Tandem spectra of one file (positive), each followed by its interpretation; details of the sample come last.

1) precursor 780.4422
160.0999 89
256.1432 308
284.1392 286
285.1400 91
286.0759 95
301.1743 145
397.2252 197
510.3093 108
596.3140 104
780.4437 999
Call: Likely formula C39H57N9O8 ([M+H]+, ion C39H58N9O8+). This scan alone may not settle the call. Retention time: 285 s.

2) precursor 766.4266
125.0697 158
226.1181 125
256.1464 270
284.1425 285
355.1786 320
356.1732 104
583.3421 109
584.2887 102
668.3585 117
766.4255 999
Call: Likely formula C38H55N9O8 ([M+H]+, ion C38H56N9O8+). Likely class: Carboxylic acids and derivatives. This scan alone may not settle the call. Retention time: 257 s.

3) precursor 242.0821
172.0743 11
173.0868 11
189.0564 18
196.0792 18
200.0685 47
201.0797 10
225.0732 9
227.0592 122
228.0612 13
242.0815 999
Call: Best ion formula, uncertain: C14H12NO3+. This scan alone may not settle the call. Retention time: 254 s.

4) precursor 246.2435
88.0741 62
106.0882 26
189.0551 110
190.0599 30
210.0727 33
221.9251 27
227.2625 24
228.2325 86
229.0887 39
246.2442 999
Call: Neutral losses: H2O to 228.2325. Best ion formula, uncertain: C14H32NO2+. Retention time: 252 s.

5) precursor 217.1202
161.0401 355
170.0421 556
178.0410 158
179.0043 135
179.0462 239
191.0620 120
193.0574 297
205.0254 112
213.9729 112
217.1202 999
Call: Best ion formula, uncertain: C12H18NaO2+. This ion alone may not settle the call. Much of the strong signal is not assigned to this ion. Retention time: 260 s.

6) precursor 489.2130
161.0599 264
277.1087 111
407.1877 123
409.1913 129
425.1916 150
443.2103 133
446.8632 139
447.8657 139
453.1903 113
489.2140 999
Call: Neutral losses: 2 H2O to 453.1903, CH2O2 to 443.2103. Best ion formula, uncertain: C26H33O9+. Retention time: 259 s.

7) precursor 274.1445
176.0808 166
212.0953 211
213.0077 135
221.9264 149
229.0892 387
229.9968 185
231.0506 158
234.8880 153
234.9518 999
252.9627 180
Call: Best ion formula, uncertain: C16H20NO3+. This scan alone may not settle the call. Much of the strong signal is not assigned to this ion. Retention time: 258 s.

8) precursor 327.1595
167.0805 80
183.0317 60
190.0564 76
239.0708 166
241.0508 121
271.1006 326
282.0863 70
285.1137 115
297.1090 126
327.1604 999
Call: Neutral losses: C3H6 to 285.1137. Best ion formula, uncertain: C20H23O4+. Retention time: 288 s.

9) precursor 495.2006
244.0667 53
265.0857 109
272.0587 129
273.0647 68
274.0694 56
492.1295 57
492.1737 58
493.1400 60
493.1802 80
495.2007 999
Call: Best ion formula, uncertain: C26H32NaO8+. This ion alone may not settle the call. Retention time: 279 s.

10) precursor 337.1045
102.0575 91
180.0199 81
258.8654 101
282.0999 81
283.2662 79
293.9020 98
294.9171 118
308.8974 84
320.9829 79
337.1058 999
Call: Best ion formula, uncertain: C18H18NaO5+. This ion alone may not settle the call. Retention time: 265 s.

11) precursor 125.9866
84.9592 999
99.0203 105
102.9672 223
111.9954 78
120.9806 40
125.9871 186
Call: Likely calcium adduct ion: CaC3H4NO2+. Retention time: 281 s.

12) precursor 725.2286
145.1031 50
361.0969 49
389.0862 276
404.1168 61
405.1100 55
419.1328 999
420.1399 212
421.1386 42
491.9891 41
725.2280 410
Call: Fragments: 419.1328 C21H23O9+, 389.0862 C19H17O9+, 361.0969 C11H21O13+. Tentatively Natsudaidain 3-(4-O-3-hydroxy-3-methylglutaroylglucoside), COc1ccc(-c2oc3c(OC)c(OC)c(OC)c(OC)c3c(=O)c2OC2OC(CO)C(OC(=O)CC(C)(O)CC(=O)O)C(O)C2O)cc1OC or a related isomer (C33H40O18, [M+H]+). Likely class: Flavonoids. Retention time: 246 s.
Candidates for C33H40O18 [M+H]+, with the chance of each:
- Natsudaidain 3-(4-O-3-hydroxy-3-methylglutaroylglucoside), COc1ccc(-c2oc3c(OC)c(OC)c(OC)c(OC)c3c(=O)c2OC2OC(CO)C(OC(=O)CC(C)(O)CC(=O)O)C(O)C2O)cc1OC, p=0.43
- COc1ccc(-c2oc3c(OC)c(OC)c(OC)c(OC)c3c(=O)c2OC2OC(COC(=O)CC(C)(O)CC(=O)O)C(O)C(O)C2O)cc1OC, p=0.36
- something else, p=0.21

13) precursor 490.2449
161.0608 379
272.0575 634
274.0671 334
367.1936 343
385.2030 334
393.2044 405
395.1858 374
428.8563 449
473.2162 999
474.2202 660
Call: Best ion formula, uncertain: C26H36NO8+. Retention time: 279 s.

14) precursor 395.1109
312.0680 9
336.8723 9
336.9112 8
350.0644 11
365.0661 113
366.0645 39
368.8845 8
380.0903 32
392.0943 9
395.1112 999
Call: Best ion formula, uncertain: C20H20NaO7+. Retention time: 292 s.

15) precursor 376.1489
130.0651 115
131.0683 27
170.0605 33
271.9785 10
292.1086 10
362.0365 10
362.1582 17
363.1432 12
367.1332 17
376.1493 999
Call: Likely formula C18H21N3O6 ([M+H]+, ion C18H22N3O6+). This scan alone may not settle the call. Retention time: 236 s.
Candidates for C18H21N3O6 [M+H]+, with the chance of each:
- CC(NC(=O)CCC(NC(=O)Cc1c[nH]c2ccccc12)C(=O)O)C(=O)O (in silico), p=0.08
- CCOC(=O)C(NC(=O)C(Cc1c[nH]c2ccccc12)=NO)C(=O)OCC, p=0.03
- something else, p=0.89

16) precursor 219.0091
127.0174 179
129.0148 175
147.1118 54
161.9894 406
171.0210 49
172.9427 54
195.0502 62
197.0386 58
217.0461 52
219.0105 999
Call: Best ion formula, uncertain: C8H9Cl2N2O+. Retention time: 244 s.

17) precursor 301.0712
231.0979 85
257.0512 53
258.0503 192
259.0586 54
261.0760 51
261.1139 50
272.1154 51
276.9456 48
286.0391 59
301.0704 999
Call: Best ion formula, uncertain: C16H13O6+. Retention time: 248 s.

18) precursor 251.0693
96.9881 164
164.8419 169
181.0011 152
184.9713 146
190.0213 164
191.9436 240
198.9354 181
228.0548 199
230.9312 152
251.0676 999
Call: The ion is C14H12NaO3+. This ion alone may not settle the call. Much of the strong signal is not assigned to this ion. Retention time: 294 s.

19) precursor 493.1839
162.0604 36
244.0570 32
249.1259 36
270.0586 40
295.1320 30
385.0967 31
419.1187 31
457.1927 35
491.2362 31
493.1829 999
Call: The ion is C26H30NaO8+. This ion alone may not settle the call. Retention time: 290 s.

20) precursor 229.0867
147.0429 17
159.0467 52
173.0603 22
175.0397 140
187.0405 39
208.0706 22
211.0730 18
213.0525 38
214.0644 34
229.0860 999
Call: Neutral losses: C3H6 to 187.0405. Likely formula C14H12O3 ([M+H]+, ion C14H13O3+). This scan alone may not settle the call. Retention time: 286 s.
Candidates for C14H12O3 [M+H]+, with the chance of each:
- Seselin, CC1(C)C=Cc2c(ccc3ccc(=O)oc23)O1, p=0.08
- angenomalin, C=C(C)C1Cc2c(ccc3ccc(=O)oc23)O1, p=0.07
- something else, p=0.85

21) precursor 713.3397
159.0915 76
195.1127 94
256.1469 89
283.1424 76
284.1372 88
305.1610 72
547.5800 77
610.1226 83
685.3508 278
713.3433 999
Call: Neutral losses: CO to 685.3508. Likely formula C37H44N8O7 ([M+H]+, ion C37H45N8O7+). Likely class: Carboxylic acids and derivatives. This scan alone may not settle the call. Retention time: 239 s.
Candidates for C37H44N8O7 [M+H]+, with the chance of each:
- CC1NC(=O)CNC(=O)CNC(=O)C(Cc2ccccc2)NC(=O)C(Cc2c[nH]c3ccccc23)NC(=O)C2CCCN2C(=O)C2CCCN2C1=O (in silico), p=0.19
- something else, p=0.81

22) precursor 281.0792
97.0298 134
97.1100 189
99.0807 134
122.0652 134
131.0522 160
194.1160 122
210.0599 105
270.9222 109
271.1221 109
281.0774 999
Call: The ion is C15H14NaO4+. This ion alone may not settle the call. Retention time: 271 s.

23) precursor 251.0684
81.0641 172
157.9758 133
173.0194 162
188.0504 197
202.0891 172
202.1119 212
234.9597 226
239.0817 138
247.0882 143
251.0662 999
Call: Best ion formula, uncertain: C14H12NaO3+. This ion alone may not settle the call. Retention time: 249 s.

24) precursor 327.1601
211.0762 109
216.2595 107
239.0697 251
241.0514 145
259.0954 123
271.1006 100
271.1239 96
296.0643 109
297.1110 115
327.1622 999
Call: Peaks explained: 297.1110 C18H17O4+, 259.0954 C15H15O4+, 241.0514 C14H9O4+, 239.0697 C15H11O3+. Best ion formula, uncertain: C20H23O4+. Retention time: 267 s.

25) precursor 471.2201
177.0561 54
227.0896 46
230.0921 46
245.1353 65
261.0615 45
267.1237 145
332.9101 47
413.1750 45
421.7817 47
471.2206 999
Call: The ion is C21H36NaO10+. This scan alone may not settle the call. Retention time: 257 s.

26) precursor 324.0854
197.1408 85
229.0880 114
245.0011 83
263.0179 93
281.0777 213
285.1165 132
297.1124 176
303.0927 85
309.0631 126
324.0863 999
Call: The ion is C16H15NNaO5+. This ion alone may not settle the call. Retention time: 263 s.

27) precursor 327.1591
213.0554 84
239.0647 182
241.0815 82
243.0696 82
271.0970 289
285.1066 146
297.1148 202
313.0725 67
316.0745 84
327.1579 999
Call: Neutral losses: C4H8 to 271.0970. Likely formula C20H22O4 ([M+H]+, ion C20H23O4+). Retention time: 247 s.

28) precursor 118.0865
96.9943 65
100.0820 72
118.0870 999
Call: Best ion formula, uncertain: C5H12NO2+. This scan alone may not settle the call. Retention time: 266 s.

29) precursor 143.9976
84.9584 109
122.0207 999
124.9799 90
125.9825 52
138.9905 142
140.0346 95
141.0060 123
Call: Best ion formula, uncertain: C3H8Cl2NO+. This ion alone may not settle the call. Much of the strong signal is not assigned to this ion. Retention time: 261 s.

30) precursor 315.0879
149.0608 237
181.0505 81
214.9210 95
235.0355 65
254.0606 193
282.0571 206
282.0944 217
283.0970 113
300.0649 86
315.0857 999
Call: Fragments: 181.0505 C9H9O4+, 149.0608 C9H9O2+. Best ion formula, uncertain: C17H15O6+. Retention time: 286 s.

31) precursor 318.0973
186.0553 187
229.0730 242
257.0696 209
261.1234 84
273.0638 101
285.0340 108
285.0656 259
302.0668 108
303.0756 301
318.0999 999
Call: Neutral losses: C5H8O4 to 186.0553. Likely formula C16H15NO6 ([M+H]+, ion C16H16NO6+). Retention time: 264 s.
Candidates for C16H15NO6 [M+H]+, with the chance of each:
- 1,3,6-trihydroxy-2,5-dimethoxy-10-methylacridin-9-one, COc1c(O)cc2c(c1O)c(=O)c1ccc(O)c(OC)c1n2C, p=0.10
- 1,5,6-trihydroxy-2,3-dimethoxy-10-methylacridin-9-one, COc1cc2c(c(O)c1OC)c(=O)c1ccc(O)c(O)c1n2C, p=0.10
- COc1ccc2c(=O)c3c(O)cc(OC)c(O)c3n(C)c2c1O, p=0.06
- something else, p=0.74

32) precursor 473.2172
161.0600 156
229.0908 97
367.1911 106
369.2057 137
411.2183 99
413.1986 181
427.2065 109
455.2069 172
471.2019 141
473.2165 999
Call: Neutral losses: H2O to 455.2069, C2H4O2 to 413.1986. Likely formula C26H32O8 ([M+H]+, ion C26H33O8+). Retention time: 277 s.
Candidates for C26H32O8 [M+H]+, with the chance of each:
- CC1(C)OC2CC(=O)OCC23C1CC(O)C1(C)C3CCC2(C)C(c3ccoc3)OC(=O)C3OC321, p=0.20
- Isoobacunoic acid, CC1(C)OC(CC(=O)O)C2(C)C1CC(=O)C1(C)C2CCC2(C)C(c3ccoc3)OC(=O)C3OC321, p=0.07
- berkeleyacetal A, COC(=O)C12C(=O)C(C)OC3OC(=O)C(C)(CC4C(C)=C5CC(=O)OC(C)(C)C5=CCC41C)C32, p=0.06
- something else, p=0.67

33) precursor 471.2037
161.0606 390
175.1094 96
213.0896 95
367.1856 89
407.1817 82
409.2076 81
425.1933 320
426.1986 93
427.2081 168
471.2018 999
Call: Fragments: 425.1933 C25H29O6+, 161.0606 C10H9O2+. Likely Limonin, CC1(C)OC2CC(=O)OCC23C1CC(=O)C1(C)C3CCC2(C)C(c3ccoc3)OC(=O)C3OC321 or a close isomer (C26H30O8, [M+H]+). Retention time: 288 s.
Candidates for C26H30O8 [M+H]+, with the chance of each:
- Limonin, CC1(C)OC2CC(=O)OCC23C1CC(=O)C1(C)C3CCC2(C)C(c3ccoc3)OC(=O)C3OC321, p=0.34
- CC1(C)OC2CC(=O)OCC23C1CC(=O)C1(C)C3CCC2(C)C(c3ccco3)OC(=O)C3OC321, p=0.17
- CC1(C)OC2CCC(=O)OC23C1CC(=O)C1(C)C3CCC2(C)C(c3ccoc3)OC(=O)C3OC321, p=0.06
- CC1(C)OC2CC(=O)OCC23C1C(=O)CC1(C)C3CCC2(C)C(c3ccoc3)OC(=O)C3OC321, p=0.05
- CC1(O)CC2CC(=O)OCC23C1CC(=O)C1(C)C3CCC2(C)C(c3ccoc3)OC(=O)C3OC321, p=0.04
- something else, p=0.34

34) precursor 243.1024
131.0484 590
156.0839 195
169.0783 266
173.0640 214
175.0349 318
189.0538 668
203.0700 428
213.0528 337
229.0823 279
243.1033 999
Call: Likely formula C15H14O3 ([M+H]+, ion C15H15O3+). Retention time: 232 s.

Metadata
Sample origin: Citrus sinensis
MS platform: maXis 4G
Preparation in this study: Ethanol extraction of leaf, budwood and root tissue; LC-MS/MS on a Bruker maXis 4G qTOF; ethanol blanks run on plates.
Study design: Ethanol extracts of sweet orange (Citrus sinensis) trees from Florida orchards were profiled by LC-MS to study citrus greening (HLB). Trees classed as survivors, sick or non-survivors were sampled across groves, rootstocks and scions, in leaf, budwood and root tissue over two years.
Setting: orchard grove
Material: Budwood
Disease rating: 3.5
Genotype: rootstock Swingle
Strain: Hamlin scion
Extract: ethanol
Study: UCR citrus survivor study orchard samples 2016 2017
